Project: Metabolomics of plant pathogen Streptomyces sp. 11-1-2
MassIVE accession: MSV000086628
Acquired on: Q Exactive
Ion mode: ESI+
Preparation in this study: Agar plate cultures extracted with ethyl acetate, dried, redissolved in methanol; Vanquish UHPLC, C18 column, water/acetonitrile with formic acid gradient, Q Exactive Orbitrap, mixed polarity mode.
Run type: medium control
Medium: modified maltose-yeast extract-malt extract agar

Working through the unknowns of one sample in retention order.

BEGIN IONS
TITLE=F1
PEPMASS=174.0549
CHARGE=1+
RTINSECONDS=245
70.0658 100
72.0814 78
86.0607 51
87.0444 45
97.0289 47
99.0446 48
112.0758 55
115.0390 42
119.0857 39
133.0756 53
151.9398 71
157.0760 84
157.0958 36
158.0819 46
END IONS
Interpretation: Ion C10H8NO2+, likely [M+H]+ of C10H7NO2; structure open. Some main peaks are unassigned, so the spectrum may be mixed.

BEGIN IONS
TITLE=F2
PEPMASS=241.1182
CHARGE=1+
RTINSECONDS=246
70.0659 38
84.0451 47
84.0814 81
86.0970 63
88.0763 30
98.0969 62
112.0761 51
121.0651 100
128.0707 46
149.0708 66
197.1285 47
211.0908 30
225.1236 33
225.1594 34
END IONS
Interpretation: Ion formula probably C11H17N2O4+. Confidence 0.83.
Annotated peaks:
70.0659 C4H8N+
84.0451 C4H6NO+
84.0814 C5H10N+
86.0970 C5H12N+
88.0763 C4H10NO+
98.0969 C6H12N+
112.0761 C6H10NO+
121.0651 C8H9O+
128.0707 C6H10NO2+
149.0708 C8H9N2O+ (loss of C3H8O3)
197.1285 C10H17N2O2+ (loss of CO2)

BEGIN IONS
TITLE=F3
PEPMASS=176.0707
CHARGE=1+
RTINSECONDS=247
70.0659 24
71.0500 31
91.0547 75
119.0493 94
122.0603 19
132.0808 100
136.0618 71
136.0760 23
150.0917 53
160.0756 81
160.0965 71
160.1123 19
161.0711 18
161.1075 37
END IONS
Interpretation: Ion C10H10NO2+, likely [M+H]+ of C10H9NO2; structure open. Confidence 0.79.
Annotated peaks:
71.0500 C4H7O+
91.0547 C7H7+ (loss of C3H3NO2)
119.0493 C8H7O+ (loss of C2H3NO)
122.0603 C7H8NO+ (loss of C3H2O)
132.0808 C9H10N+ (loss of CO2)

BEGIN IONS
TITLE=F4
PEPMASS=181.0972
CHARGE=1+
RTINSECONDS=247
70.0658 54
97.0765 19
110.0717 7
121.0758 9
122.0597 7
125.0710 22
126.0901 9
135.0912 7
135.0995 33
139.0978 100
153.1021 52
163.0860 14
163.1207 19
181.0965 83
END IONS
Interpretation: The ion is C9H13N2O2+. Confidence 0.96.
Annotated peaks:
70.0658 C4H8N+
97.0765 C5H9N2+ (loss of C4H4O2)
121.0758 C7H9N2+ (loss of C2H4O2)
122.0597 C7H8NO+ (loss of C2H5NO)
125.0710 C6H9N2O+ (loss of C3H4O)
135.0912 C8H11N2+ (loss of CH2O2)
153.1021 C8H13N2O+ (loss of CO)
163.0860 C9H11N2O+ (loss of H2O)
181.0965 C9H13N2O2+ (precursor)

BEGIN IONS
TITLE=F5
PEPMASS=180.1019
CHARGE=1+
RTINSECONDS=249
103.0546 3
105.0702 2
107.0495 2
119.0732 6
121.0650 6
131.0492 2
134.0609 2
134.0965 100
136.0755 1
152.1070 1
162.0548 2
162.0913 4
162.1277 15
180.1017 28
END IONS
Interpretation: [M+H]+ of C10H13NO2; best candidate, uncertain: N-Methylphenylalanine, CNC(Cc1ccccc1)C(=O)O. Class: Carboxylic acids and derivatives. Confidence 0.58.
Possible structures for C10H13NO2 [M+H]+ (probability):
N-Methylphenylalanine, CNC(Cc1ccccc1)C(=O)O, p=0.58
other, p=0.42
Annotated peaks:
121.0650 C8H9O+ (loss of C2H5NO)
134.0965 C9H12N+ (loss of CH2O2)
162.0913 C10H12NO+ (loss of H2O)
180.1017 C10H14NO2+ (precursor)

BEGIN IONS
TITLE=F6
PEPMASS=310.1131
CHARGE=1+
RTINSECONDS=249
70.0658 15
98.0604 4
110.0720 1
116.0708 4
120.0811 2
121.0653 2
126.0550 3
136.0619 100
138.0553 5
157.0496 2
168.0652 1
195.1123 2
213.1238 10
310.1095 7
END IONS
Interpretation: Ion formula probably C11H20NO9+. This ion alone may not settle the call.

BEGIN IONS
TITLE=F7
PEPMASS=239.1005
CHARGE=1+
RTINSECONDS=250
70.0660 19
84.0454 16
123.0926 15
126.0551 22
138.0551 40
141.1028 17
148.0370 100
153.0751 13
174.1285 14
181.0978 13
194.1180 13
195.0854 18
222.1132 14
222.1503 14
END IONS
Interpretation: [M+Na]+ of C9H16N2O4; best candidate, uncertain: 2,5-Bis(acetylamino)pentanoic acid, CC(=O)NCCCC(NC(C)=O)C(=O)O. Confidence 0.58.
Possible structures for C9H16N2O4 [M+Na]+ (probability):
2,5-Bis(acetylamino)pentanoic acid, CC(=O)NCCCC(NC(C)=O)C(=O)O, p=0.58
other, p=0.42
Annotated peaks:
70.0660 C4H8N+
84.0454 C4H6NO+
123.0926 C7H11N2+
126.0551 C6H8NO2+
138.0551 C7H8NO2+
141.1028 C7H13N2O+ (loss of C2H3NaO3)
148.0370 C6H7NNaO2+ (loss of C3H9NO2)
181.0978 C9H13N2O2+ (loss of H3NaO2)

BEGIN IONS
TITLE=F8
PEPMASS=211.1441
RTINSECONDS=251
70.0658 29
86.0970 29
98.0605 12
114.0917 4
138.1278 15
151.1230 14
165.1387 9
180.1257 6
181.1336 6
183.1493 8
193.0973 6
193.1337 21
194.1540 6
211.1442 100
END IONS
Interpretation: Likely Cyclo(proline-leucine), CC(C)CC1NC(=O)C2CCCN2C1=O or a close isomer (C11H18N2O2, [M+H]+). Confidence 0.78.
Possible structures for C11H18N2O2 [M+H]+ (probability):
Cyclo(proline-leucine), CC(C)CC1NC(=O)C2CCCN2C1=O, p=0.78
other, p=0.22
Annotated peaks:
70.0658 C4H8N+
86.0970 C5H12N+
98.0605 C5H8NO+
114.0917 C6H12NO+ (loss of C5H7NO)
138.1278 C9H16N+ (loss of C2H3NO2)
151.1230 C9H15N2+ (loss of C2H4O2)
165.1387 C10H17N2+ (loss of CH2O2)
180.1257 C10H16N2O+•
181.1336 C10H17N2O+ (loss of CH2O)
183.1493 C10H19N2O+ (loss of CO)
193.1337 C11H17N2O+ (loss of H2O)
211.1442 C11H19N2O2+ (precursor)

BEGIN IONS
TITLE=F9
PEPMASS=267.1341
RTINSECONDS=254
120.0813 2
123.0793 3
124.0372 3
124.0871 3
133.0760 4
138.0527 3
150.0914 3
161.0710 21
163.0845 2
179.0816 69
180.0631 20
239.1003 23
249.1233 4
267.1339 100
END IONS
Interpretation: Ion formula probably C13H19N2O4+. Confidence 0.64.
Annotated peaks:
133.0760 C8H9N2+
150.0914 C9H12NO+
161.0710 C9H9N2O+
179.0816 C9H11N2O2+ (loss of C4H8O2)
249.1233 C13H17N2O3+ (loss of H2O)
267.1339 C13H19N2O4+ (precursor)

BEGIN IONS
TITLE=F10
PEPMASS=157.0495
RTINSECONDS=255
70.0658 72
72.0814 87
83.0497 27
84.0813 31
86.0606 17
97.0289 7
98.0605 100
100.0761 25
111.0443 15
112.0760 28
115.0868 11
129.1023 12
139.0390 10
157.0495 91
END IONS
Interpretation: Precursor loses H2O to 139.0390, CH2O2 to 111.0443, C2H2O3 to 83.0497. Fragments with one fitting formula: 139.0390 C7H7O3+, 111.0443 C6H7O2+, 97.0289 C5H5O2+, 83.0497 C5H7O+. No formula scored well. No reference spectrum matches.

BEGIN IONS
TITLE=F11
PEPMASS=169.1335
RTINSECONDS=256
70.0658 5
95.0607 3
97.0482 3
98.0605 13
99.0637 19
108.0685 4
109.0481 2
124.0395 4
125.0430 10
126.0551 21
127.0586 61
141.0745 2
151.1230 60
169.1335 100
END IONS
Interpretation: Ion C9H17N2O+, likely [M+H]+ of C9H16N2O; structure open.

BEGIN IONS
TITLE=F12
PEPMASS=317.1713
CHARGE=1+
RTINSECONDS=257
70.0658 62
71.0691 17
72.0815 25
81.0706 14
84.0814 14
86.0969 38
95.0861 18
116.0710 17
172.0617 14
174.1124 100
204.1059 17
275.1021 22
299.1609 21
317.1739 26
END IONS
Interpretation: Precursor loses H2O to 299.1609. Fragments with one fitting formula: 174.1124 C8H16NO3+, 172.0617 C8H6N5+, 116.0710 C5H10NO2+, 95.0861 C7H11+, 86.0969 C5H12N+, 84.0814 C5H10N+. No formula scored well. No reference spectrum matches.

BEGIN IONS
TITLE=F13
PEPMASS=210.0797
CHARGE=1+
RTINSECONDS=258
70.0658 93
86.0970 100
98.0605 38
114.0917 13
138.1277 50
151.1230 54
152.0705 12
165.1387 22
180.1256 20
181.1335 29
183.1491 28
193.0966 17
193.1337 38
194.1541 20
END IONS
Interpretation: Ion formula probably C7H16NO4S+. Some main peaks are unassigned, so the spectrum may be mixed.

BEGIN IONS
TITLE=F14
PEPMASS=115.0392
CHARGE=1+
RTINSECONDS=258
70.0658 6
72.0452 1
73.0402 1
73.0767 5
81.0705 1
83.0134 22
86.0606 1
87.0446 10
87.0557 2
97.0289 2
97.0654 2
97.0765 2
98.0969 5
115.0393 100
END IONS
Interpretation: Precursor loses H2O to 97.0289, CO to 87.0446, CH4O to 83.0134. Fragments with one fitting formula: 97.0289 C5H5O2+, 87.0446 C4H7O2+, 83.0134 C4H3O2+. No formula scored well. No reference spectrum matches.

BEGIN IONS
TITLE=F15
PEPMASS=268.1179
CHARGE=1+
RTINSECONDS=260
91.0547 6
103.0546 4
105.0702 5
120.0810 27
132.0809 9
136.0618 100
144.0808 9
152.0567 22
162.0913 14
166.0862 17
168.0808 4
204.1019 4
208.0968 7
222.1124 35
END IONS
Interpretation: Ion C13H18NO5+, likely [M+H]+ of C13H17NO5; structure open.

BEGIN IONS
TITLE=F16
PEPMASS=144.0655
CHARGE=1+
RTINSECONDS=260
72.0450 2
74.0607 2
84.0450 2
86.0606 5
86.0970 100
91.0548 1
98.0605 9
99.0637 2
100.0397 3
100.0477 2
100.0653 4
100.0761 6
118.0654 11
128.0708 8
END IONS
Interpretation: The ion is C6H10NO3+. Some main peaks are unassigned, so the spectrum may be mixed.

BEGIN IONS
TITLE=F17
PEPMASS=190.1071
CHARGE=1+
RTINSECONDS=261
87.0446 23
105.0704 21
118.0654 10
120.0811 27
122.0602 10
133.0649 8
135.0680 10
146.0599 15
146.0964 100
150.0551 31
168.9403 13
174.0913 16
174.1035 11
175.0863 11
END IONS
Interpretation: Fragments with one fitting formula: 87.0446 C4H7O2+. No formula scored well. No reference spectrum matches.

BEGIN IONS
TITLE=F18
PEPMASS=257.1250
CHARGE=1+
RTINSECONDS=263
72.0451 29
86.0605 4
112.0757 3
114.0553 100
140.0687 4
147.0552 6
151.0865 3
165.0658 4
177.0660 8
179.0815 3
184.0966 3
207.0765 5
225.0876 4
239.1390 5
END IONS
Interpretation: Ion formula probably C10H17N4O4+. Confidence 0.85.
Annotated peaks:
72.0451 C3H6NO+
114.0553 C5H8NO2+
147.0552 C8H7N2O+
165.0658 C8H9N2O2+ (loss of C2H8N2O2)
177.0660 C9H9N2O2+ (loss of CH8N2O2)

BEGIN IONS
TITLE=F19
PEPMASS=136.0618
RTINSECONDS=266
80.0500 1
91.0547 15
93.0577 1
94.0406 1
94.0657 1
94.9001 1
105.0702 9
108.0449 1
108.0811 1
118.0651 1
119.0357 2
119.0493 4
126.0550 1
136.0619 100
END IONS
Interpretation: The ion is C5H6N5+.

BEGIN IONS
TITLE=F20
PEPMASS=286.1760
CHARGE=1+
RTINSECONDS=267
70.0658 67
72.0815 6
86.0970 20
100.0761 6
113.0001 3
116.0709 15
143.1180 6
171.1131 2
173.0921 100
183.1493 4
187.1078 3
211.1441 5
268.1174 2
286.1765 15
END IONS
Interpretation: Tentatively Ile-Pro-Gly, CCC(C)C(N)C(=O)N1CCCC1C(=O)NCC(=O)O or a related isomer (C13H23N3O4, [M+H]+). Class: Carboxylic acids and derivatives. Confidence 0.51.
Possible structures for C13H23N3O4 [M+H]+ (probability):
Leu-Pro-Gly, CC(C)CC(N)C(=O)N1CCCC1C(=O)NCC(=O)O, p=0.30
Ile-Pro-Gly, CCC(C)C(N)C(=O)N1CCCC1C(=O)NCC(=O)O, p=0.10
other, p=0.60
Annotated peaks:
70.0658 C4H8N+
72.0815 C4H10N+
86.0970 C5H12N+
100.0761 C5H10NO+
116.0709 C5H10NO2+
143.1180 C7H15N2O+
173.0921 C7H13N2O3+
183.1493 C10H19N2O+
211.1441 C11H19N2O2+ (loss of C2H5NO2)
286.1765 C13H24N3O4+ (precursor)

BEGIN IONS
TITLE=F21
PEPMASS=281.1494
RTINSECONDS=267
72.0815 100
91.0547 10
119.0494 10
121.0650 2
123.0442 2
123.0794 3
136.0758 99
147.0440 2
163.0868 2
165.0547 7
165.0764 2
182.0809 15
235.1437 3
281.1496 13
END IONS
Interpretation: Tentatively Val-Tyr, CC(C)C(N)C(=O)NC(Cc1ccc(O)cc1)C(=O)O or a related isomer (C14H20N2O4, [M+H]+). Class: Carboxylic acids and derivatives. Confidence 0.69.
Possible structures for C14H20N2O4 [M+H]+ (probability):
Val-Tyr, CC(C)C(N)C(=O)NC(Cc1ccc(O)cc1)C(=O)O, p=0.22
Tyrosyl-Valine, CC(C)C(NC(=O)C(N)Cc1ccc(O)cc1)C(=O)O, p=0.05
other, p=0.73
Annotated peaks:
72.0815 C4H10N+
91.0547 C7H7+
119.0494 C8H7O+
136.0758 C8H10NO+
165.0547 C9H9O3+
182.0809 C9H12NO3+ (loss of C5H9NO)
281.1496 C14H21N2O4+ (precursor)

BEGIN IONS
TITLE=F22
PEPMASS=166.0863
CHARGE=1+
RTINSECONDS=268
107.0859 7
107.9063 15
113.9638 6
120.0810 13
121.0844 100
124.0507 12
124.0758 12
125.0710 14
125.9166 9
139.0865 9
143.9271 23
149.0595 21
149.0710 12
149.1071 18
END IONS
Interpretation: Ion C9H12NO2+, likely [M+H]+ of C9H11NO2; structure open. Some main peaks are unassigned, so the spectrum may be mixed.

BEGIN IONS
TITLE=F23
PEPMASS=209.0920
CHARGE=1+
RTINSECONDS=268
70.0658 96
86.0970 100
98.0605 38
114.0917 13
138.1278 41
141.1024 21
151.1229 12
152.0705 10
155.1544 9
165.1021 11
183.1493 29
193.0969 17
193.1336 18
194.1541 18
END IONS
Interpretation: Ion formula probably C10H13N2O3+.

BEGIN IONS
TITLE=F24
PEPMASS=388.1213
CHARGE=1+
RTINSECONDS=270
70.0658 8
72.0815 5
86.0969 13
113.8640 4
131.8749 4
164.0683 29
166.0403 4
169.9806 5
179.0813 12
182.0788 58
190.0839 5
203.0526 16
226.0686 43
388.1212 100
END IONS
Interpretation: Ion C14H23NNaO10+, likely [M+Na]+ of C14H23NO10; structure open. Confidence 0.88.
Annotated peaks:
70.0658 C4H8N+
72.0815 C4H10N+
86.0969 C5H12N+
164.0683 C7H11NNaO2+
182.0788 C7H13NNaO3+
190.0839 C9H13NNaO2+
203.0526 C6H12NaO6+
226.0686 C8H13NNaO5+
388.1212 C14H23NNaO10+ (precursor)

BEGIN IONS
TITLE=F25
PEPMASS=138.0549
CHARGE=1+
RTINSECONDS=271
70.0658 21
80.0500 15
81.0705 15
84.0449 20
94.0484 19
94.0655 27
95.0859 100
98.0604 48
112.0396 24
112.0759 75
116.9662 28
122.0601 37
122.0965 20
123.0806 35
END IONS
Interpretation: Ion formula probably C7H8NO2+. Some main peaks are unassigned, so the spectrum may be mixed.

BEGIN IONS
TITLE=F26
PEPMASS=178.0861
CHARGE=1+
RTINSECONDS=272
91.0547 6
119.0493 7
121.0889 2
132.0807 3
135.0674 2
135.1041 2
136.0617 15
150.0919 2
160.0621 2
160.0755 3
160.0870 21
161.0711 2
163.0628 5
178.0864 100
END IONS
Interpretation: Ion C10H12NO2+, likely [M+H]+ of C10H11NO2; structure open.

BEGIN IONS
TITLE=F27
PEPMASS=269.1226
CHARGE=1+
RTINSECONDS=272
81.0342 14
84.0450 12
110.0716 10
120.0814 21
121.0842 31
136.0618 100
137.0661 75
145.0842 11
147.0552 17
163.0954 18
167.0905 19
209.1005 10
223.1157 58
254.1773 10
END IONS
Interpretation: Fragments with one fitting formula: 147.0552 C8H7N2O+, 136.0618 C5H6N5+, 110.0716 C5H8N3+, 84.0450 C4H6NO+. No formula scored well. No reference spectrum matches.

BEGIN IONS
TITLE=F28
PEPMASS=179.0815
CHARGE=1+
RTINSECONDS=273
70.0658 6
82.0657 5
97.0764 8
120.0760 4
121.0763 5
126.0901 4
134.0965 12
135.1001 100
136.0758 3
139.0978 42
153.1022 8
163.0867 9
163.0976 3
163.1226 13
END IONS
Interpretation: Ion formula probably C9H11N2O2+. Some main peaks are unassigned, so the spectrum may be mixed.

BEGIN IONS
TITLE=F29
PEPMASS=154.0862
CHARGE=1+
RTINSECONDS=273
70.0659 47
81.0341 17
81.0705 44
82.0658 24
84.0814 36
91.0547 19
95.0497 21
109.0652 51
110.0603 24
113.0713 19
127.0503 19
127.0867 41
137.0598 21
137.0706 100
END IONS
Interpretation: The ion is C8H12NO2+. Confidence 0.98.
Annotated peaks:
70.0659 C4H8N+ (loss of C4H4O2)
81.0341 C5H5O+ (loss of C3H7NO)
81.0705 C6H9+ (loss of C2H3NO2)
82.0658 C5H8N+ (loss of C3H4O2)
84.0814 C5H10N+ (loss of C3H2O2)
91.0547 C7H7+ (loss of CH5NO2)
95.0497 C6H7O+ (loss of C2H5NO)
109.0652 C7H9O+ (loss of CH3NO)
110.0603 C6H8NO+ (loss of C2H4O)
137.0598 C8H9O2+ (loss of NH3)
